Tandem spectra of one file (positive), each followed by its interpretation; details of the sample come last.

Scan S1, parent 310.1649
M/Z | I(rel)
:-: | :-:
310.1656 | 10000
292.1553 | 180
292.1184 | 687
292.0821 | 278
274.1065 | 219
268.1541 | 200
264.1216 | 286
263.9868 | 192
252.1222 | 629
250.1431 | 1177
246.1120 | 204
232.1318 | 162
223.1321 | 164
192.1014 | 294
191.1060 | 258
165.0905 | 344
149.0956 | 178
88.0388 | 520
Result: Neutral losses: C2H2O to 268.1541, C2H6O to 264.1216, C2H4O2 to 250.1431. By mass alone: 165.0905 C10H13O2+, 149.0956 C10H13O+, 88.0388 C3H6NO2+. Observed at 169 s.

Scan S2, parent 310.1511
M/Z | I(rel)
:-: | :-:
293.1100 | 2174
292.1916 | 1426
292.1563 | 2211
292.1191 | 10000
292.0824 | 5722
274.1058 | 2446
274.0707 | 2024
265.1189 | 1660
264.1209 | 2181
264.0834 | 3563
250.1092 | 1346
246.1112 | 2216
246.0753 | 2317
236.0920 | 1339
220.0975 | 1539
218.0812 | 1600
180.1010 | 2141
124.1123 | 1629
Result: Likely metal adduct ion. (p = 0.55). Observed at 116 s.

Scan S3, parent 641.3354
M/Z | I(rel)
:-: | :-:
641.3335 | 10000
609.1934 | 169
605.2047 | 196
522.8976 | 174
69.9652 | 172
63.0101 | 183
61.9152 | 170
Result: Ion formula C27H54NaO15+; adduct and structure open. This ion alone may not settle the call. Observed at 287 s.

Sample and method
Source given for the study: environmental samples
Instrument: LTQ Orbitrap Elite
Study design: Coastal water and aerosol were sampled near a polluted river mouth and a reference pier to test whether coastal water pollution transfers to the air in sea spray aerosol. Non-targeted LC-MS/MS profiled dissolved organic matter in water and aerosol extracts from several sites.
Extract: PPL solid-phase extraction
Latitude and longitude as deposited: 32.87 N, 117.26 W
Method: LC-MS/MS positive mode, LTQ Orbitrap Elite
Material: seawater or river water
Setting: surf zone
Project: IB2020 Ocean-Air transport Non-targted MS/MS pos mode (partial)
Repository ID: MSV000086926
